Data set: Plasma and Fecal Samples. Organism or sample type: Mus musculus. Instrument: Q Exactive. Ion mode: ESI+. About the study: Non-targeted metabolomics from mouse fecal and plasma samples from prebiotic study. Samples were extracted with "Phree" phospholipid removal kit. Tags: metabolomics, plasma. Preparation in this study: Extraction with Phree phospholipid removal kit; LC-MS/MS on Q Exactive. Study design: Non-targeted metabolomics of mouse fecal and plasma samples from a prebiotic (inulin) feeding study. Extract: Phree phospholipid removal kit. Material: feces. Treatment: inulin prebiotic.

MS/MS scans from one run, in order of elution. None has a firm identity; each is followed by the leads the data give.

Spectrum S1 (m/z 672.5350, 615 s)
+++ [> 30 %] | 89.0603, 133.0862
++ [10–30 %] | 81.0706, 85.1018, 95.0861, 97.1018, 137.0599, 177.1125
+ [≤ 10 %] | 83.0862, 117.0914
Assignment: Small ions: 133.0862 C6H13O3+, 117.0914 C6H13O2+, 97.1018 C7H13+, 95.0861 C7H11+, 89.0603 C4H9O2+, 85.1018 C6H13+, 83.0862 C6H11+, 81.0706 C6H9+. Often a marker: 133.0862 (polyethylene glycol unit), 89.0603 (polyethylene glycol unit); isomers are possible.

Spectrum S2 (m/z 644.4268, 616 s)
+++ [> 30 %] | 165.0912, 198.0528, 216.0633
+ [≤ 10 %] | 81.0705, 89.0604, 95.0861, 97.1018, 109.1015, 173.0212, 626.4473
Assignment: Ranked ion formulas (unconfirmed): C32H64NNaO8P+ 0.25; C34H63NO8P+ 0.09.

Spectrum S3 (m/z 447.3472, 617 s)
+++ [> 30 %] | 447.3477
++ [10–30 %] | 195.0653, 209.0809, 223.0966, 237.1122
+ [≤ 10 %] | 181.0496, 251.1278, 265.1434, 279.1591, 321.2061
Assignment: Tentative composition C28H47O4+. A better scan would help confirm this.
Assigned peaks: 181.0496: C9H9O4+; 195.0653: C10H11O4+; 209.0809: C11H13O4+; 223.0966: C12H15O4+; 237.1122: C13H17O4+; 251.1278: C14H19O4+; 265.1434: C15H21O4+; 279.1591: C16H23O4+; 321.2061: C19H29O4+; 447.3477: C28H47O4+ (precursor)

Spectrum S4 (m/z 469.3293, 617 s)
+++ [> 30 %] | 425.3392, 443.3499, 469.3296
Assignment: Tentative composition C25H45N2O6+. A better scan would help confirm this.

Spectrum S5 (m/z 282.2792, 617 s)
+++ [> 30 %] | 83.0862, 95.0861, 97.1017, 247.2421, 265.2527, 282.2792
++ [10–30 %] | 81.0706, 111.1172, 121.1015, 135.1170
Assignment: Tentatively the lipid FA 18:1 amide (C18H35NO, [M+H]+).
Assigned peaks: 81.0706: C6H9+; 83.0862: C6H11+; 95.0861: C7H11+; 97.1017: C7H13+; 111.1172: C8H15+; 121.1015: C9H13+; 135.1170: C10H15+; 247.2421: C18H31+; 265.2527: C18H33O+; 282.2792: C18H36NO+ (precursor)

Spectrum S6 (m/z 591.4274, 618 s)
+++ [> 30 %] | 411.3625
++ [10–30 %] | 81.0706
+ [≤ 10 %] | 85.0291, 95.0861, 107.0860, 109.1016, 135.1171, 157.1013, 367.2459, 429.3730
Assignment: Tentatively CCC(CCC(C)C1CCC2C3C(=O)C=C4CC(OC5OC(CO)C(O)C(O)C5O)CCC4(C)C3CCC12C)C(C)C or a related isomer (C35H58O7, [M+H]+).
Chance of each structure for C35H58O7 [M+H]+: CCC(CCC(C)C1CCC2C3C(=O)C=C4CC(OC5OC(CO)C(O)C(O)C5O)CCC4(C)C3CCC12C)C(C)C: 66%; not listed: 34%
Assigned peaks: 81.0706: C6H9+; 95.0861: C7H11+; 411.3625: C29H47O+; 429.3730: C29H49O2+

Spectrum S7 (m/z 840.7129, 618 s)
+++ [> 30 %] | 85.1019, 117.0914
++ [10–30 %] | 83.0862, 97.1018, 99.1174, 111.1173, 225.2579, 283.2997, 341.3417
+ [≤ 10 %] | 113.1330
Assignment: C46H98NO11+; most likely C46H94O11 as [M+NH4]+. No structure assigned.
Chance of each structure for C46H94O11 [M+NH4]+: CCCCCCCCCCCCCCCCOCC(C)OCC(C)OCC(C)OCC(C)OCC(C)OCC(C)OCC(C)OCC(C)OCC(C)OCC(C)O (in silico): 20%; not listed: 80%
Assigned peaks: 83.0862: C6H11+; 85.1019: C6H13+; 97.1018: C7H13+; 99.1174: C7H15+; 111.1173: C8H15+; 113.1330: C8H17+; 117.0914: C6H13O2+; 225.2579: C16H33+; 283.2997: C19H39O+; 341.3417: C22H45O2+

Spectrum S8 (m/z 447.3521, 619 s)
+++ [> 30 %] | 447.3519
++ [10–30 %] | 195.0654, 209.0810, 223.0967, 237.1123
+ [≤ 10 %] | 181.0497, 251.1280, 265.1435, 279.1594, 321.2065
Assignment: Ranked ion formulas (unconfirmed): C25H51O4S+ 0.11.

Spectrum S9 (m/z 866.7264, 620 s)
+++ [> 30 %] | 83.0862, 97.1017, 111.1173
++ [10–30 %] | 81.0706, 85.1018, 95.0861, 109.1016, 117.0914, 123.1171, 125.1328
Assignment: Small ions: 125.1328 C9H17+, 123.1171 C9H15+, 117.0914 C6H13O2+, 111.1173 C8H15+, 109.1016 C8H13+, 97.1017 C7H13+, 95.0861 C7H11+, 85.1018 C6H13+, 83.0862 C6H11+, 81.0706 C6H9+.

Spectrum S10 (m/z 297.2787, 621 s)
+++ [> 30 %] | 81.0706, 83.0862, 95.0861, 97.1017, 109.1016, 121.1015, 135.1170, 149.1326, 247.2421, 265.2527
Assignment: C19H37O2+; most likely C19H36O2 as [M+H]+. No structure assigned.
Assigned peaks: 81.0706: C6H9+; 83.0862: C6H11+; 95.0861: C7H11+; 97.1017: C7H13+; 109.1016: C8H13+; 121.1015: C9H13+; 135.1170: C10H15+; 149.1326: C11H17+; 247.2421: C18H31+; 265.2527: C18H33O+

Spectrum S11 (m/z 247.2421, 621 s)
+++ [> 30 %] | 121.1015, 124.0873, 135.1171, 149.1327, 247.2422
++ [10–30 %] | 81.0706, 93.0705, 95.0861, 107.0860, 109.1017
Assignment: Ion formula C18H31+; adduct and structure open.
Assigned peaks: 81.0706: C6H9+; 93.0705: C7H9+; 95.0861: C7H11+; 107.0860: C8H11+; 109.1017: C8H13+; 121.1015: C9H13+; 135.1171: C10H15+; 149.1327: C11H17+; 247.2422: C18H31+ (precursor)

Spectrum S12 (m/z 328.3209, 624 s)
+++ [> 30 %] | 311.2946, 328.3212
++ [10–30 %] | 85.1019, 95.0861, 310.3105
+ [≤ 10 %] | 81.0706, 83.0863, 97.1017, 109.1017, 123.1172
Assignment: Likely NAE 18:0, CCCCCCCCCCCCCCCCCC(=O)NCCO or a close isomer (C20H41NO2, [M+H]+).
Chance of each structure for C20H41NO2 [M+H]+: NAE 18:0, CCCCCCCCCCCCCCCCCC(=O)NCCO: 82%; not listed: 18%
Assigned peaks: 81.0706: C6H9+; 83.0863: C6H11+; 85.1019: C6H13+; 95.0861: C7H11+; 97.1017: C7H13+; 109.1017: C8H13+; 123.1172: C9H15+; 310.3105: C20H40NO+; 311.2946: C20H39O2+; 328.3212: C20H42NO2+ (precursor)

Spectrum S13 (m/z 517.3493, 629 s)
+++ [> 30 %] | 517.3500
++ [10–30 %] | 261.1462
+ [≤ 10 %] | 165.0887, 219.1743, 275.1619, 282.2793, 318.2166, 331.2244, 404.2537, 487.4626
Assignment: Tentative composition C29H50NaO6+. Another ion of the same compound would help confirm this.
Assigned peaks: 165.0887: C8H14NaO2+; 219.1743: C15H23O+; 261.1462: C14H22NaO3+; 275.1619: C15H24NaO3+; 331.2244: C19H32NaO3+; 404.2537: C22H37NaO5+•; 517.3500: C29H50NaO6+ (precursor)

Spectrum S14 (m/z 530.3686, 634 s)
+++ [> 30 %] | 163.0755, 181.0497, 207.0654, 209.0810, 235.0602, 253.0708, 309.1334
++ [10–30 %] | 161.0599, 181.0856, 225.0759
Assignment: C28H52NO8+; most likely C28H48O8 as [M+NH4]+. No structure assigned.
Assigned peaks: 161.0599: C10H9O2+; 163.0755: C10H11O2+; 181.0497: C9H9O4+; 181.0856: C10H13O3+; 207.0654: C11H11O4+; 209.0810: C11H13O4+; 225.0759: C11H13O5+; 235.0602: C12H11O5+; 253.0708: C12H13O6+

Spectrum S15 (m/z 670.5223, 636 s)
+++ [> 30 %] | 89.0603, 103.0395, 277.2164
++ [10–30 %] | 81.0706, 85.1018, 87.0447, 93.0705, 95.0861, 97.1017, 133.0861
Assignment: Small ions: 133.0861 C6H13O3+, 103.0395 C4H7O3+, 97.1017 C7H13+, 95.0861 C7H11+, 93.0705 C7H9+, 89.0603 C4H9O2+, 87.0447 C4H7O2+, 85.1018 C6H13+, 81.0706 C6H9+. Often a marker: 133.0861 (polyethylene glycol unit), 89.0603 (polyethylene glycol unit); isomers are possible.

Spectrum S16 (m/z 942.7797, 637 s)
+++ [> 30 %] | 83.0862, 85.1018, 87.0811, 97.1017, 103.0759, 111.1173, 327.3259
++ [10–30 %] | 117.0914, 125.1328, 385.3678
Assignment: Tentative composition C51H108NO13+.
Assigned peaks: 83.0862: C6H11+; 85.1018: C6H13+; 87.0811: C5H11O+; 97.1017: C7H13+; 103.0759: C5H11O2+; 111.1173: C8H15+; 117.0914: C6H13O2+; 125.1328: C9H17+; 327.3259: C21H43O2+; 385.3678: C24H49O3+

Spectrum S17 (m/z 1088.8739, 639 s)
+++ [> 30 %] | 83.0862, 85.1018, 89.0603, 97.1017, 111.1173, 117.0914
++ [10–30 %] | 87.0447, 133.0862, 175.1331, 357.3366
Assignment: Small ions: 133.0862 C6H13O3+, 117.0914 C6H13O2+, 111.1173 C8H15+, 97.1017 C7H13+, 89.0603 C4H9O2+, 87.0447 C4H7O2+, 85.1018 C6H13+, 83.0862 C6H11+. Often a marker: 133.0862 (polyethylene glycol unit), 89.0603 (polyethylene glycol unit); isomers are possible.

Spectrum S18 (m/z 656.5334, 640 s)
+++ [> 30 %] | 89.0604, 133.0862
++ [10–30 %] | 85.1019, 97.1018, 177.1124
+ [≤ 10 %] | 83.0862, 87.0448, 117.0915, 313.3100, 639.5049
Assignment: Tentatively CCCCCCCCCCCCCCCCOCCOCCOCCOCCOCCOCCOCCOCCOCCO or a related isomer (C34H70O10, [M+NH4]+).
Chance of each structure for C34H70O10 [M+NH4]+: CCCCCCCCCCCCCCCCOCCOCCOCCOCCOCCOCCOCCOCCOCCO: 66%; not listed: 34%
Assigned peaks: 83.0862: C6H11+; 85.1019: C6H13+; 87.0448: C4H7O2+; 97.1018: C7H13+; 117.0915: C6H13O2+; 313.3100: C20H41O2+; 639.5049: C34H71O10+

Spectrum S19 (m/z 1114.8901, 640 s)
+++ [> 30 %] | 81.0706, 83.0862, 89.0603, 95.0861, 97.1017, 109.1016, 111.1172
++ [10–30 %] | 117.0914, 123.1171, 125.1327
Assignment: Small ions: 125.1327 C9H17+, 123.1171 C9H15+, 117.0914 C6H13O2+, 111.1172 C8H15+, 109.1016 C8H13+, 97.1017 C7H13+, 95.0861 C7H11+, 89.0603 C4H9O2+, 83.0862 C6H11+, 81.0706 C6H9+. Often a marker: 89.0603 (polyethylene glycol unit); isomers are possible.

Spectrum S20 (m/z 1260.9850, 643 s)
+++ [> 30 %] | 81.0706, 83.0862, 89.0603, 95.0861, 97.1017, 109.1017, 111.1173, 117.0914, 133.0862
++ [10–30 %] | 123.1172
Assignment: Small ions: 133.0862 C6H13O3+, 123.1172 C9H15+, 117.0914 C6H13O2+, 111.1173 C8H15+, 109.1017 C8H13+, 97.1017 C7H13+, 95.0861 C7H11+, 89.0603 C4H9O2+, 83.0862 C6H11+, 81.0706 C6H9+. Often a marker: 133.0862 (polyethylene glycol unit), 89.0603 (polyethylene glycol unit); isomers are possible.

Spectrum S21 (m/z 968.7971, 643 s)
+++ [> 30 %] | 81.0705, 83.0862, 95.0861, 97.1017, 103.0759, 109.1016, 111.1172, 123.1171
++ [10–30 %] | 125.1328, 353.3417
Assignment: Small ions: 125.1328 C9H17+, 123.1171 C9H15+, 111.1172 C8H15+, 109.1016 C8H13+, 103.0759 C5H11O2+, 97.1017 C7H13+, 95.0861 C7H11+, 83.0862 C6H11+, 81.0705 C6H9+.

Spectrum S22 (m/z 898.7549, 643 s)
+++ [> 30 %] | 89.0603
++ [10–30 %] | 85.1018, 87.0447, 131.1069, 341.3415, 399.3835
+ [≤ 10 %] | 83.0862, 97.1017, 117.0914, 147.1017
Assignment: Tentative composition C49H104NO12+.
Assigned peaks: 83.0862: C6H11+; 85.1018: C6H13+; 87.0447: C4H7O2+; 97.1017: C7H13+; 117.0914: C6H13O2+; 131.1069: C7H15O2+; 147.1017: C7H15O3+; 341.3415: C22H45O2+; 399.3835: C25H51O3+

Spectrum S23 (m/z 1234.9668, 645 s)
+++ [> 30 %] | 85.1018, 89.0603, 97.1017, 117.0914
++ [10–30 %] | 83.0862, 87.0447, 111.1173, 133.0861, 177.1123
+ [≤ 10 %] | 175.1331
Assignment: Small ions: 133.0861 C6H13O3+, 117.0914 C6H13O2+, 111.1173 C8H15+, 97.1017 C7H13+, 89.0603 C4H9O2+, 87.0447 C4H7O2+, 85.1018 C6H13+, 83.0862 C6H11+. Often a marker: 133.0861 (polyethylene glycol unit), 89.0603 (polyethylene glycol unit); isomers are possible.

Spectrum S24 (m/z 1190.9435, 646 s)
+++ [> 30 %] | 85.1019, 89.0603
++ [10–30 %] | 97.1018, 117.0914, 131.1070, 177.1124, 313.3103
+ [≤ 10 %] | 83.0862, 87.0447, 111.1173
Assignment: Small ions: 131.1070 C7H15O2+, 117.0914 C6H13O2+, 111.1173 C8H15+, 97.1018 C7H13+, 89.0603 C4H9O2+, 87.0447 C4H7O2+, 85.1019 C6H13+, 83.0862 C6H11+. Often a marker: 89.0603 (polyethylene glycol unit); isomers are possible.

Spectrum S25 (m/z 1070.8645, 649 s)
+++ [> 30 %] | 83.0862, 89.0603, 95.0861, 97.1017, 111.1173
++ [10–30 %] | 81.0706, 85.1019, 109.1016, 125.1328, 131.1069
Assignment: Small ions: 131.1069 C7H15O2+, 125.1328 C9H17+, 111.1173 C8H15+, 109.1016 C8H13+, 97.1017 C7H13+, 95.0861 C7H11+, 89.0603 C4H9O2+, 85.1019 C6H13+, 83.0862 C6H11+, 81.0706 C6H9+. Often a marker: 89.0603 (polyethylene glycol unit); isomers are possible.

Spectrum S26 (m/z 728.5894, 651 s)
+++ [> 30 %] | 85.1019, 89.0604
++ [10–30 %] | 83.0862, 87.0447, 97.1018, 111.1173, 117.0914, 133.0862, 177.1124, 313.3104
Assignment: Tentatively CCCCCCCCCCCCCCCCCCOCCOCCOCCOCCOCCOCCOCCOCCOCCOCCO or a related isomer (C38H78O11, [M+NH4]+). Likely class: Organooxygen compounds.
Chance of each structure for C38H78O11 [M+NH4]+: CCCCCCCCCCCCCCCCCCOCCOCCOCCOCCOCCOCCOCCOCCOCCOCCO: 51%; not listed: 49%
Assigned peaks: 83.0862: C6H11+; 85.1019: C6H13+; 87.0447: C4H7O2+; 97.1018: C7H13+; 111.1173: C8H15+; 117.0914: C6H13O2+; 313.3104: C20H41O2+

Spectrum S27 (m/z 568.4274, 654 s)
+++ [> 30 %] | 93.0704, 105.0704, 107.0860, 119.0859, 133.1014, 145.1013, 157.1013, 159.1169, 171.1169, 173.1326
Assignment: Small ions: 173.1326 C13H17+, 171.1169 C13H15+, 159.1169 C12H15+, 157.1013 C12H13+, 145.1013 C11H13+, 133.1014 C10H13+, 119.0859 C9H11+, 107.0860 C8H11+, 105.0704 C8H9+, 93.0704 C7H9+. Ranked ion formulas (unconfirmed): C38H54N3O+ 0.19.

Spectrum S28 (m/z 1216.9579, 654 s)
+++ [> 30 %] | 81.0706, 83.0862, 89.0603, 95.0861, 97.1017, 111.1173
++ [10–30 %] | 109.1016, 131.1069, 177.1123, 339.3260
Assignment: Small ions: 131.1069 C7H15O2+, 111.1173 C8H15+, 109.1016 C8H13+, 97.1017 C7H13+, 95.0861 C7H11+, 89.0603 C4H9O2+, 83.0862 C6H11+, 81.0706 C6H9+. Often a marker: 89.0603 (polyethylene glycol unit); isomers are possible.

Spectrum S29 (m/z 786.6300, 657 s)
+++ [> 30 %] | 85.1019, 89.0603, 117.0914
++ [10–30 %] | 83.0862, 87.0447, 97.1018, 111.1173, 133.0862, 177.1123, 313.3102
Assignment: Tentatively CCCCCCCCCCCCCCOCC(C)OCC(C)OCC(C)OCC(C)OCC(C)OCCOCCOCCOCCOCCOCCO or a related isomer (C41H84O12, [M+NH4]+).
Chance of each structure for C41H84O12 [M+NH4]+: CCCCCCCCCCCCCCOCC(C)OCC(C)OCC(C)OCC(C)OCC(C)OCCOCCOCCOCCOCCOCCO: 12%; not listed: 88%
Assigned peaks: 83.0862: C6H11+; 85.1019: C6H13+; 87.0447: C4H7O2+; 97.1018: C7H13+; 111.1173: C8H15+; 117.0914: C6H13O2+; 313.3102: C20H41O2+

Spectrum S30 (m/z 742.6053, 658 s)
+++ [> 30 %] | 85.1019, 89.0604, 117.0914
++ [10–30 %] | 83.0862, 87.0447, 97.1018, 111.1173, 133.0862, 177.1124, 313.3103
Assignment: C39H84NO11+; most likely C39H80O11 as [M+NH4]+. No structure assigned.
Assigned peaks: 83.0862: C6H11+; 85.1019: C6H13+; 87.0447: C4H7O2+; 97.1018: C7H13+; 111.1173: C8H15+; 117.0914: C6H13O2+; 313.3103: C20H41O2+
